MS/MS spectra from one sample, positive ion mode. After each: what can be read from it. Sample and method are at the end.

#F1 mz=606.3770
++++ (>50%): 184.0737 [C5H15NO4P+] | +++ (15-50%): 606.3751 [precursor] | ++ (4-15%): 125.0000 [C2H6O4P+]; 162.9510; 328.0121; 491.6705 | + (<4%): 144.0181; 185.0788; 230.1213; 333.9109; 393.3031; 584.4866
Identity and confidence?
Ion C30H57NO9P+, likely [M+H]+ of C30H56NO9P; structure open. Likely class: Glycerophospholipids. Confidence 0.75. Eluted at 544 s.

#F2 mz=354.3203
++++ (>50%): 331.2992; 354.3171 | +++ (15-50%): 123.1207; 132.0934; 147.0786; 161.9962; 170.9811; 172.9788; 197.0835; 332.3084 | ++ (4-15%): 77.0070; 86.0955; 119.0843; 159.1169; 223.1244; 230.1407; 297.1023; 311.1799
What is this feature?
No confident match or formula. Eluted at 544 s.

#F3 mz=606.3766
++++ (>50%): 184.0743 [C5H15NO4P+]; 606.3774 [precursor] | ++ (4-15%): 124.9997 [C2H6O4P+]; 137.1303; 164.0218; 214.9495; 237.1066; 267.1240 [C14H19O5+]; 275.1543; 277.2223; 331.2241; 364.9380; 390.6522; 397.1994 [C17H34O8P+]; 427.3127; 431.2223; 463.6525; 568.5002
Which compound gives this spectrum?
Ion C30H57NO9P+, likely [M+H]+ of C30H56NO9P; structure open. Likely class: Glycerophospholipids. Confidence 0.82. Eluted at 545 s.

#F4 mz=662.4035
++++ (>50%): 184.0750 [C12H10NO+]; 662.4064 [precursor] | +++ (15-50%): 660.4227 | ++ (4-15%): 125.1350; 148.0101; 208.8853; 248.9252; 309.0183; 336.2178 [C19H30NO4+]; 397.2390; 426.0594; 431.1519; 455.6619; 477.3656; 479.4652; 503.1090; 615.9269; 660.3743
What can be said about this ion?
Ion formula probably C33H61NO10P+. Likely class: Glycerophospholipids. Confidence 0.59. Eluted at 545 s.

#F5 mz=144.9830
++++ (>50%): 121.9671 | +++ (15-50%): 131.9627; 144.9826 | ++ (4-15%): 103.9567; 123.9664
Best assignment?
Ion formula probably C5H2N2NaS+. The call may need more than this one scan. Much of the strong signal is not assigned to this ion. Eluted at 546 s.

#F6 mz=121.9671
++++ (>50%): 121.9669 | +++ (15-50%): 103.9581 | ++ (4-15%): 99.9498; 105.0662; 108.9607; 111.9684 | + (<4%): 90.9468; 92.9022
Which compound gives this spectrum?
Reads as inorganic or metal-containing ion. Confidence 0.65. Eluted at 547 s.

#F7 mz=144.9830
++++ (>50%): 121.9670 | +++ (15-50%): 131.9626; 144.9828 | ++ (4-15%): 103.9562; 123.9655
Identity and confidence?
Ion formula probably C5H2N2NaS+. The call may need more than this one scan. Much of the strong signal is not assigned to this ion. Eluted at 548 s.

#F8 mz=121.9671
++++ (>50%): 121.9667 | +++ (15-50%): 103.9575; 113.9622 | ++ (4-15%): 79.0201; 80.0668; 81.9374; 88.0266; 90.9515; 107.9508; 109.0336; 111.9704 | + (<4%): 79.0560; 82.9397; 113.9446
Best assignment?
Reads as inorganic or metal-containing ion. Confidence 0.65. Eluted at 548 s.

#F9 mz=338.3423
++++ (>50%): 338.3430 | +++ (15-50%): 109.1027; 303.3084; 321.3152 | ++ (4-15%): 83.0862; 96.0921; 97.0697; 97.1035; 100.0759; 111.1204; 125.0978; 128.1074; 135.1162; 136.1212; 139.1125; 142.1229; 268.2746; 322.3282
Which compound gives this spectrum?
Probably FA 22:1 amide, C22H43NO, as [M+H]+. Eluted at 549 s.

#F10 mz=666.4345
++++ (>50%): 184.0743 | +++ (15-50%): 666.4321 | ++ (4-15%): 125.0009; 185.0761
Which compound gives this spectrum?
Ion formula probably C33H65NO10P+. A better scan would help confirm this. Eluted at 550 s.

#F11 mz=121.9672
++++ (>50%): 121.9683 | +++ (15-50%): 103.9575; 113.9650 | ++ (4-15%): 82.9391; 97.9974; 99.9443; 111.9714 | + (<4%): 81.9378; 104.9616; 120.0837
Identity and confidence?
Reads as inorganic or metal-containing ion. Confidence 0.80. Eluted at 550 s.

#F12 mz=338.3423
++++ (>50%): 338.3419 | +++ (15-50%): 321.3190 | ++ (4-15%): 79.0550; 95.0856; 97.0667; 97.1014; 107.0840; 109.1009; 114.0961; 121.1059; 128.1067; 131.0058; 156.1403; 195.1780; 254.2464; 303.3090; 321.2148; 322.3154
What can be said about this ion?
Composition C22H44NO+; not identified further. Eluted at 551 s.

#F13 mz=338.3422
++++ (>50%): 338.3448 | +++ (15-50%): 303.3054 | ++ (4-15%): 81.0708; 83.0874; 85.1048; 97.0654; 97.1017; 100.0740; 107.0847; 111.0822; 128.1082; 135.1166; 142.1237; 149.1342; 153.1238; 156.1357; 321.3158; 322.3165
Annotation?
Mass differences fit NH3 to 321.3158, H2O + NH3 to 303.3054. Tentative formulas, best first: C22H44NO+ (score 0.89, explains 39%). Top candidate: [M+H]+ of C22H43NO. Assuming C22H44NO+: peaks explained: 321.3158 C22H41O+, 303.3054 C22H39+, 135.1166 C10H15+, 107.0847 C8H11+, 97.1017 C7H13+, 97.0654 C6H9O+, 81.0708 C6H9+. Eluted at 552 s.

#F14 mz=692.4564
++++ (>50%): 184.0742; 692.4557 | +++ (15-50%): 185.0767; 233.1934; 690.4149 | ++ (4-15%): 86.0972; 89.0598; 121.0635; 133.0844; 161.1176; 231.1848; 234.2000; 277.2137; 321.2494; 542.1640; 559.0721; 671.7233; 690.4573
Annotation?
Not annotated. Eluted at 555 s.

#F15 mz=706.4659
++++ (>50%): 184.0738 [C5H15NO4P+] | +++ (15-50%): 706.4658 [precursor] | ++ (4-15%): 124.9996 [C2H6O4P+]; 185.0778 | + (<4%): 86.0965; 186.0762
Best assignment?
Composition C36H69NO10P+; not identified further. Likely class: Glycerophospholipids. Confidence 0.98. Eluted at 556 s.

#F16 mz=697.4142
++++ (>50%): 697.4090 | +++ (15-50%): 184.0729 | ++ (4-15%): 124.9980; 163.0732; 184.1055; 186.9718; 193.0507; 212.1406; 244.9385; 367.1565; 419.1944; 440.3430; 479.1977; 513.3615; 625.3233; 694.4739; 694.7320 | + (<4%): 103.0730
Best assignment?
Unassigned. Eluted at 556 s.

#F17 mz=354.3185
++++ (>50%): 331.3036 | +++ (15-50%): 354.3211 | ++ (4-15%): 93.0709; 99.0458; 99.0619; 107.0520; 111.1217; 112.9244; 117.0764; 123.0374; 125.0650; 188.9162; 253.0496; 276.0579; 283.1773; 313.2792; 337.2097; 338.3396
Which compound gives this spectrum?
Not annotated. Eluted at 556 s.

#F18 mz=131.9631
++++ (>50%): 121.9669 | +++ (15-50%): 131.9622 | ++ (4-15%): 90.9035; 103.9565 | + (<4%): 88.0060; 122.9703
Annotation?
Reads as inorganic or metal-containing ion. Confidence 0.80. Eluted at 559 s.

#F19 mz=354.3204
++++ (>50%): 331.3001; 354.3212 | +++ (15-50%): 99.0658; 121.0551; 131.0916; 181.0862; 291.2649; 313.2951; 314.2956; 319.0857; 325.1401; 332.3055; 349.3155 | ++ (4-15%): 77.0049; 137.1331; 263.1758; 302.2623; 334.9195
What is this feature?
Unassigned. Eluted at 561 s.

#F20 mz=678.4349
++++ (>50%): 184.0737 [C5H15NO4P+]; 678.4372 [precursor] | ++ (4-15%): 124.9995 [C2H6O4P+]; 676.4130 | + (<4%): 104.0785; 133.0839; 185.0755; 293.8359; 321.2489; 358.6905; 395.7034; 495.5594
Identity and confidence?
A weak lead: PS 28:1, C34H64NO10P, [M+H]+. Confidence 0.58. Eluted at 568 s.

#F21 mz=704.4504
++++ (>50%): 184.0749 [C12H10NO+] | +++ (15-50%): 704.4501 [precursor] | ++ (4-15%): 86.0989; 173.1350; 185.0796; 219.1378 [C14H19O2+]; 622.0354; 644.0170; 701.5612 | + (<4%): 83.0217; 125.0003; 185.1315; 346.3133; 550.8437; 604.8162; 616.1549; 626.3483; 702.4932
Best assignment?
Ion formula probably C36H67NO10P+. Likely class: Glycerophospholipids. Confidence 0.65. Eluted at 572 s.

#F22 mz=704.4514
++++ (>50%): 184.0741 [C5H15NO4P+] | +++ (15-50%): 704.4542 [precursor] | ++ (4-15%): 80.0549; 86.0977; 185.0757; 255.2122; 702.4343 | + (<4%): 104.1090; 137.1368; 146.0563; 555.2990; 581.0220
Identity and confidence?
A weak lead: PS 30:2, C36H66NO10P, [M+H]+. Confidence 0.62. Eluted at 573 s.

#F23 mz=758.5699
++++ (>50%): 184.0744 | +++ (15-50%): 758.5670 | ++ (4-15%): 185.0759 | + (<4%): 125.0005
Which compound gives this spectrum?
Composition C42H81NO8P+; not identified further. A better scan would help confirm this. Eluted at 573 s.

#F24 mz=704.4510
++++ (>50%): 184.0739 [C5H15NO4P+]; 704.4511 [precursor] | ++ (4-15%): 86.0995; 125.0009; 133.0863; 173.1304; 241.0819; 702.4335 | + (<4%): 125.0859; 154.9440; 171.0371; 178.1173; 224.0906; 341.1360; 419.2488; 502.2654
What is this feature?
Ion C36H67NO10P+, likely [M+H]+ of C36H66NO10P; structure open. Likely class: Glycerophospholipids. Confidence 0.72. Eluted at 575 s.

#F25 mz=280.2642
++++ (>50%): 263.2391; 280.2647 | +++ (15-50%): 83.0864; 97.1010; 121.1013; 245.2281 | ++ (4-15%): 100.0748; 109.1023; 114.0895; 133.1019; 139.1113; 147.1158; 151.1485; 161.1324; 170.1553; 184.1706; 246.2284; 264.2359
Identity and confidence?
Ion formula probably C18H34NO+. Eluted at 577 s.

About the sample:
Sample origin: Mus musculus
Mass spectrometer: maXis 4G
Preparation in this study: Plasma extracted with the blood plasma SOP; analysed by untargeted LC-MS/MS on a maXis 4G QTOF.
Group: germ-free mouse
Data set: Nobel twin study blood plasma
